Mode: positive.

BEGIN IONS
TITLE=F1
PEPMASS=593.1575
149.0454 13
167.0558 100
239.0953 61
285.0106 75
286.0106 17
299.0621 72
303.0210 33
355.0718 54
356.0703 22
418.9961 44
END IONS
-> Reads as siloxane background ion. Estimated probability 0.95. Observed at 494 s.

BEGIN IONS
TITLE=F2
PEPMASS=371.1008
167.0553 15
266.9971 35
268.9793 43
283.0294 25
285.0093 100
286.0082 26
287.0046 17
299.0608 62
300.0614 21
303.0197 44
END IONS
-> Reads as siloxane background ion. Estimated probability 0.95. Observed at 495 s.

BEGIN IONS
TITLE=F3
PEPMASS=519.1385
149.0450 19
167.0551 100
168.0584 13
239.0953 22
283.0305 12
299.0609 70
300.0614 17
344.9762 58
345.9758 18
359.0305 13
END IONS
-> Reads as siloxane background ion. Estimated probability 0.95. Observed at 495 s.

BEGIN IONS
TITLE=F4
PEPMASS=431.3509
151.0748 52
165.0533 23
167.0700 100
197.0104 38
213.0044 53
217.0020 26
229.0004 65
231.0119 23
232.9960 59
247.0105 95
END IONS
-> Ion formula probably C28H47O3+. Much of the strong signal is not assigned to this ion. Observed at 496 s.

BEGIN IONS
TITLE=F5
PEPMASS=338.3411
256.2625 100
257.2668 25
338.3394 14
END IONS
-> [M+H]+ of C22H43NO; probably N-cyclohexylhexadecanamide, CCCCCCCCCCCCCCCC(=O)NC1CCCCC1 or a near isomer. Class: Fatty Acyls. Estimated probability 0.74. Observed at 497 s.
Peak assignments: m/z 338.3394 C22H44NO+ (precursor) | m/z 256.2625 C16H34NO+ (loss of C6H10)
Possible structures for C22H43NO [M+H]+ (probability): N-cyclohexylhexadecanamide, CCCCCCCCCCCCCCCC(=O)NC1CCCCC1 0.74 | other 0.26

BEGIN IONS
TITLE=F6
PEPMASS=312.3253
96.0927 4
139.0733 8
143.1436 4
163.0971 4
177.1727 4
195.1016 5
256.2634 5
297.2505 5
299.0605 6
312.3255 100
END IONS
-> Ion formula probably C20H42NO+. This scan alone may not settle the call. Observed at 500 s.

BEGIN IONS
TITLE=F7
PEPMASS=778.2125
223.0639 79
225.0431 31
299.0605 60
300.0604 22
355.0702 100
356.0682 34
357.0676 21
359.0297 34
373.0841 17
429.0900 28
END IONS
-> Reads as siloxane background ion. Estimated probability 0.95. Observed at 502 s.

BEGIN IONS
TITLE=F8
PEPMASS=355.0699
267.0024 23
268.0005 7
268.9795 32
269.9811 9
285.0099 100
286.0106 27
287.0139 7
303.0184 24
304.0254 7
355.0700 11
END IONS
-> Reads as siloxane background ion. Estimated probability 0.95. Observed at 506 s.

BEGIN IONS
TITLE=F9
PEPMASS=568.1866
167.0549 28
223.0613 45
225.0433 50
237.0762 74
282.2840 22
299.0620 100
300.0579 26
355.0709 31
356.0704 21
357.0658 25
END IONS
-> No confident match or formula. Observed at 509 s.

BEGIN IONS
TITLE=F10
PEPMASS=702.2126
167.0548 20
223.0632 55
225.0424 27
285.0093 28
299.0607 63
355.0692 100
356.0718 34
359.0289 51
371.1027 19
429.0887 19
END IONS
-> Reads as siloxane background ion. Estimated probability 0.95. Observed at 513 s.

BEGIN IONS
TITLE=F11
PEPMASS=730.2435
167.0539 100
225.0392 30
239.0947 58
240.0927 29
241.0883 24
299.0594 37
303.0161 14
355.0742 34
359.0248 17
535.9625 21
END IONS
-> Reads as siloxane background ion. Estimated probability 0.95. Observed at 515 s.

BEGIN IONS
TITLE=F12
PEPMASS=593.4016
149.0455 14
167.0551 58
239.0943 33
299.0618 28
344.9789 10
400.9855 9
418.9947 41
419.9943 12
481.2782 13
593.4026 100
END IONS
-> Reads as siloxane background ion. Estimated probability 0.95. Observed at 517 s.

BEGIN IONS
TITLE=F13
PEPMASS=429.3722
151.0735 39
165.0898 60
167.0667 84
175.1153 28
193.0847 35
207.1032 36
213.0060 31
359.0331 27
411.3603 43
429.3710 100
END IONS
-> Ion formula probably C29H49O2+. Much of the strong signal is not assigned to this ion. Observed at 517 s.

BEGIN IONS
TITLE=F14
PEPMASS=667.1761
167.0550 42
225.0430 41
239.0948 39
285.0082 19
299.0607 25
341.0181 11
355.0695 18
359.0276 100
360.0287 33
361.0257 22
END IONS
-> Reads as siloxane background ion. Estimated probability 0.95. Observed at 521 s.

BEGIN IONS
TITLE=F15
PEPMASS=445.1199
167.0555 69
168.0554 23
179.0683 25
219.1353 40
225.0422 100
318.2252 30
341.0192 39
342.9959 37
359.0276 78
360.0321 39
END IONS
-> Reads as siloxane background ion. Estimated probability 0.95. Observed at 521 s.

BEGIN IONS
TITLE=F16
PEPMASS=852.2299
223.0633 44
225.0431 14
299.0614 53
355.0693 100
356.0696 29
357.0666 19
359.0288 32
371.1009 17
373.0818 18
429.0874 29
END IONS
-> Reads as siloxane background ion. Estimated probability 0.95. Observed at 527 s.

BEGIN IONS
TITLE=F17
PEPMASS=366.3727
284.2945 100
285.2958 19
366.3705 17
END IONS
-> [M+H]+ of C24H47NO; probably N-cyclohexyloctadecanamide, CCCCCCCCCCCCCCCCCC(=O)NC1CCCCC1 or a near isomer. Class: Fatty Acyls. Estimated probability 0.78. Observed at 528 s.
Peak assignments: m/z 284.2945 C18H38NO+ (loss of C6H10)
Possible structures for C24H47NO [M+H]+ (probability): N-cyclohexyloctadecanamide, CCCCCCCCCCCCCCCCCC(=O)NC1CCCCC1 0.78 | other 0.22

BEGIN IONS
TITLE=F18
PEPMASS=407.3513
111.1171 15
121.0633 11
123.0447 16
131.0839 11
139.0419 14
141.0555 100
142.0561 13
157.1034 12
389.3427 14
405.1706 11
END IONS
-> Ion formula probably C26H47O3+. Estimated probability 0.79. Observed at 528 s.
Peak assignments: m/z 389.3427 C26H45O2+ (loss of H2O) | m/z 141.0555 C7H9O3+ | m/z 123.0447 C7H7O2+ | m/z 111.1171 C8H15+
Possible structures for C26H46O3 [M+H]+ (probability): 3-[(E)-docos-1-enyl]oxolane-2,5-dione, CCCCCCCCCCCCCCCCCCCCC=CC1CC(=O)OC1=O 0.18 | 3-[(E)-docos-10-enyl]oxolane-2,5-dione, CCCCCCCCCCCC=CCCCCCCCCCC1CC(=O)OC1=O 0.04 | other 0.78

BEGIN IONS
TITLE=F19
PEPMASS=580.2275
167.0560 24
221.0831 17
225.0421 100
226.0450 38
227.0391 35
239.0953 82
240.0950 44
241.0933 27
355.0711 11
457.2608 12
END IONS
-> Reads as siloxane background ion. Estimated probability 0.95. Observed at 532 s.

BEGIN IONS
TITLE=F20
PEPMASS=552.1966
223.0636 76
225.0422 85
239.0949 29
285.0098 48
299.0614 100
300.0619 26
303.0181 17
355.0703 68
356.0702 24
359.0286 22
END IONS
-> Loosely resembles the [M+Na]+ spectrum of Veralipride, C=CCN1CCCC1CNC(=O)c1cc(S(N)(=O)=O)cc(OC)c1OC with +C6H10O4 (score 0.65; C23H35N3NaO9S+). Observed at 532 s.

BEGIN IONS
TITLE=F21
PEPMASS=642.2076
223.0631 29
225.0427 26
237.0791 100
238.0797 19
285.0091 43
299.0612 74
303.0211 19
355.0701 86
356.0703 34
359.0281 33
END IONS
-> Reads as siloxane background ion. Estimated probability 0.95. Observed at 534 s.

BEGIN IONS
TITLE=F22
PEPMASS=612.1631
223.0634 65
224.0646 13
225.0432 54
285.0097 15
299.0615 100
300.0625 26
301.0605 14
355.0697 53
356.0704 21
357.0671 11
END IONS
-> Reads as siloxane background ion. Estimated probability 0.95. Observed at 534 s.

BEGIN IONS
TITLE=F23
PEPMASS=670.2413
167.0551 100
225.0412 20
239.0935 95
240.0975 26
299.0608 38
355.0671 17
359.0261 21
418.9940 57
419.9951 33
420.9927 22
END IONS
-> Reads as siloxane background ion. Estimated probability 0.95. Observed at 535 s.

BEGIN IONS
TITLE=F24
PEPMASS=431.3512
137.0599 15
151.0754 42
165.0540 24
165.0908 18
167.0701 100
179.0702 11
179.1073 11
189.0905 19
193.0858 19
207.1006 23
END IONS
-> C28H47O3+; most likely C28H46O3 as [M+H]+. No structure assigned. Estimated probability 0.72. Observed at 538 s.
Peak assignments: m/z 207.1006 C12H15O3+ | m/z 193.0858 C11H13O3+ | m/z 189.0905 C12H13O2+ | m/z 179.1073 C11H15O2+ | m/z 179.0702 C10H11O3+ | m/z 167.0701 C9H11O3+ | m/z 165.0908 C10H13O2+ | m/z 165.0540 C9H9O3+ | m/z 151.0754 C9H11O2+ | m/z 137.0599 C8H9O2+
Possible structures for C28H46O3 [M+H]+ (probability): CC1=C(C)C2=C(CCC(C)(CCCC(C)CCCC(C)CCCC(C)C)O2)C(=O)C1=O 0.11 | CC(=CCC1=C(O)C(C)=C(C)C(=O)C1=O)CCCC(C)CCCC(C)CCCC(C)C 0.06 | Cc1c(O)cc2c(c1C)OC(C)(CCCC(C)CCCC(C)CCCC(C)C)CC2=O 0.05 | Cc1c(O)cc2c(c1C=O)OC(C)(CCCC(C)CCCC(C)CCCC(C)C)CC2 0.03 | other 0.75

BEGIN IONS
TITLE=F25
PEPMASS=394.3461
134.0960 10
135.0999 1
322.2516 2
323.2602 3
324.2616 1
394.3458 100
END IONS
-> Likely DODPA, CC(C)(C)CC(C)(C)c1ccc(Nc2ccc(C(C)(C)CC(C)(C)C)cc2)cc1 (C28H43N, [M+H]+). Class: Benzene and substituted derivatives. Estimated probability 0.71. Observed at 541 s.
Peak assignments: m/z 394.3458 C28H44N+ (precursor) | m/z 323.2602 C23H33N+• | m/z 322.2516 C23H32N+ (piece *C(C)(C)c1ccc(Nc2ccc(C(C)(C)CC(C)(C)C)cc2)cc1) | m/z 134.0960 C9H12N+
Possible structures for C28H43N [M+H]+ (probability): DODPA, CC(C)(C)CC(C)(C)c1ccc(Nc2ccc(C(C)(C)CC(C)(C)C)cc2)cc1 0.71 | CCCCCC(C)(C)c1ccc(Nc2ccc(C(C)(C)CCCCC)cc2)cc1 0.12 | CCC(C)(C)C(C)(C)c1ccc(Nc2ccc(C(C)(C)C(C)(C)CC)cc2)cc1 0.04 | other 0.13

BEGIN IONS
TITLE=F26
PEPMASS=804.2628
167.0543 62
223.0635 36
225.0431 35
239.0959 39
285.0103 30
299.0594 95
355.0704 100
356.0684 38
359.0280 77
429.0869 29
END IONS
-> Reads as siloxane background ion. Estimated probability 0.95. Observed at 544 s.

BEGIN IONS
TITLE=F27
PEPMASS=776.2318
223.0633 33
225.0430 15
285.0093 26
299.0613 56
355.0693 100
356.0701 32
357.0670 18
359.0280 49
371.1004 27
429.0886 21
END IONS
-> Reads as siloxane background ion. Estimated probability 0.95. Observed at 544 s.

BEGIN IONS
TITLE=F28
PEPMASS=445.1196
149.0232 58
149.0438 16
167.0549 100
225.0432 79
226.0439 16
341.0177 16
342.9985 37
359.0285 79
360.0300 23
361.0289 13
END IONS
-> Reads as siloxane background ion. Estimated probability 0.95. Observed at 548 s.

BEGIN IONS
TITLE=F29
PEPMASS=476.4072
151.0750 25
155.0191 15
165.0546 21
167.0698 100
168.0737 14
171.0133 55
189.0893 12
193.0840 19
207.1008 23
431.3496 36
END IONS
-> Ion formula probably C30H54NO3+. This scan alone may not settle the call. Estimated probability 0.76. Observed at 549 s.
Peak assignments: m/z 431.3496 C28H47O3+ (loss of C2H7N) | m/z 207.1008 C12H15O3+ | m/z 167.0698 C9H11O3+ | m/z 165.0546 C9H9O3+ | m/z 151.0750 C9H11O2+

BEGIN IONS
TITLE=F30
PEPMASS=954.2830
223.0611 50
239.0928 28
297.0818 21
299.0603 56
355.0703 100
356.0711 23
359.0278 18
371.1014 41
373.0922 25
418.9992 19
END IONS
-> Reads as siloxane background ion. Estimated probability 0.95. Observed at 549 s.

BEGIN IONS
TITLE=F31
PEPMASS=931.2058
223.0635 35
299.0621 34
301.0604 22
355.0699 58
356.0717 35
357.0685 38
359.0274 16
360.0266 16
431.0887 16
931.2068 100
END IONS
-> Reads as siloxane background ion. Estimated probability 0.95. Observed at 549 s.

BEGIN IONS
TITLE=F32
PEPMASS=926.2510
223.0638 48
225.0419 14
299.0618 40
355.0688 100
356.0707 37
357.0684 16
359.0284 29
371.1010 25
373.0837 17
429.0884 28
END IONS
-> Reads as siloxane background ion. Estimated probability 0.95. Observed at 550 s.

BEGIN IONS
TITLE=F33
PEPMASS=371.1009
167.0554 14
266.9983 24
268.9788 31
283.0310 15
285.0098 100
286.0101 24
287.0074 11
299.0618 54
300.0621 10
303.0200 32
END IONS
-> Reads as siloxane background ion. Estimated probability 0.95. Observed at 559 s.

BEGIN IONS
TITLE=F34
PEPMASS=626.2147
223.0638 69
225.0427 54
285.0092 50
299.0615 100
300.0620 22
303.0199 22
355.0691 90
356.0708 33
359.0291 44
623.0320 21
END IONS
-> Reads as siloxane background ion. Estimated probability 0.95. Observed at 559 s.

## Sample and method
Instrument: maXis
Study design: A laboratory Atta texana fungus garden fed maple leaves was deconstructed into maple leaves, four fungus garden layers (A to D, top to bottom) and three trash locations (top, middle, bottom). Extracts were profiled by LC-MS/MS to map how molecules change as plant material passes through the garden.
Run type: blank
Method: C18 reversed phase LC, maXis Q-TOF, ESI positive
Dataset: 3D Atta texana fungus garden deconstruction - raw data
Keywords: Atta texana, Fungus-growing Atta texana
